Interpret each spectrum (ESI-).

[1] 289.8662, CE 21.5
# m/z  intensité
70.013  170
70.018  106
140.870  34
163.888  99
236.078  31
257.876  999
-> Reads as inorganic or metal-containing ion. Estimated probability 0.80. RT 29.0 min.

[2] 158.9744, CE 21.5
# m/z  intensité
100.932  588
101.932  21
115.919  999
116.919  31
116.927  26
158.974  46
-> Reads as inorganic or metal-containing ion. Estimated probability 0.80. RT 29.0 min.

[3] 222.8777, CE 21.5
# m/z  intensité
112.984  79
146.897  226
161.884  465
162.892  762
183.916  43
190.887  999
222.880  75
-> Reads as inorganic or metal-containing ion. Estimated probability 0.80. RT 29.0 min.

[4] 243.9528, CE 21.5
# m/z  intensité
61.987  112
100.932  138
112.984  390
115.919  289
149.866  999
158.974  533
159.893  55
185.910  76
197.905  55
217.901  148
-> Reads as inorganic or metal-containing ion. Estimated probability 0.80. The spectrum may be mixed. RT 29.0 min.

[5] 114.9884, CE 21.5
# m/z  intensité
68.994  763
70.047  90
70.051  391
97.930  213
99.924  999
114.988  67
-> Reads as inorganic or metal-containing ion. A better scan would help confirm this. Estimated probability 0.78. The spectrum may be mixed. RT 29.0 min.

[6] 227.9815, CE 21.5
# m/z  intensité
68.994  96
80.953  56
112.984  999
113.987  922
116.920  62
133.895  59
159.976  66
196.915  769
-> Reads as inorganic or metal-containing ion. Estimated probability 0.80. RT 29.0 min.

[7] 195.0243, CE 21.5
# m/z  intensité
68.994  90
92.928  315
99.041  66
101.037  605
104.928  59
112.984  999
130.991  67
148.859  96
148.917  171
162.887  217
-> Reads as inorganic or metal-containing ion. Estimated probability 0.80. The spectrum may be mixed. RT 29.0 min.

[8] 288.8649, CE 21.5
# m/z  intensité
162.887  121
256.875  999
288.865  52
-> Reads as inorganic or metal-containing ion. Estimated probability 0.65. RT 29.0 min.

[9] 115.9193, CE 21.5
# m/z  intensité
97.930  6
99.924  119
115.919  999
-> Reads as inorganic or metal-containing ion. A better scan would help confirm this. Estimated probability 0.78. RT 29.0 min.

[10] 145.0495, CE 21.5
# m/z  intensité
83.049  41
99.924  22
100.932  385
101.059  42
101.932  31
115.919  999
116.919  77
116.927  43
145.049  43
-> Reads as inorganic or metal-containing ion. Estimated probability 0.80. The spectrum may be mixed. RT 29.0 min.

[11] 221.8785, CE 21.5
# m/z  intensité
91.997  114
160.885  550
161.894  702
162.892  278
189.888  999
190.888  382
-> Reads as inorganic or metal-containing ion. Estimated probability 0.80. RT 29.0 min.

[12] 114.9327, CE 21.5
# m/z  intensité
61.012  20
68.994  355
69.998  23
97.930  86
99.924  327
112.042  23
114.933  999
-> Reads as inorganic or metal-containing ion. A better scan would help confirm this. Estimated probability 0.78. RT 29.0 min.

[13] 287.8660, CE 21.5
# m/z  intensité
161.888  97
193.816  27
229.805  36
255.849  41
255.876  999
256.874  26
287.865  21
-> Reads as inorganic or metal-containing ion. A better scan would help confirm this. Estimated probability 0.78. RT 29.0 min.

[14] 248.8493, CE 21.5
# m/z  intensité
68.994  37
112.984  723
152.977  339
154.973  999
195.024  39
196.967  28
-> Reads as inorganic or metal-containing ion. Estimated probability 0.80. The spectrum may be mixed. RT 29.0 min.

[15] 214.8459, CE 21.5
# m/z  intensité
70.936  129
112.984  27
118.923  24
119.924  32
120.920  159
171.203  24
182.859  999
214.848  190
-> Reads as inorganic or metal-containing ion. A better scan would help confirm this. Estimated probability 0.78. The spectrum may be mixed. RT 29.0 min.

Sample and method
Organism or sample type: Solanum lycopersicum
MS platform: Thermo Q Exactive Plus Orbitrap
Study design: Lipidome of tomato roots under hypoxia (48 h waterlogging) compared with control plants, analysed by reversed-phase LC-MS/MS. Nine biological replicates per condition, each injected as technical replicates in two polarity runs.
This injection: strain: Moneymaker; extract: isopropanol/chloroform/methanol lipid extraction; treatment: control (no waterlogging); material: roots; method: C30 reversed phase, negative mode
Study: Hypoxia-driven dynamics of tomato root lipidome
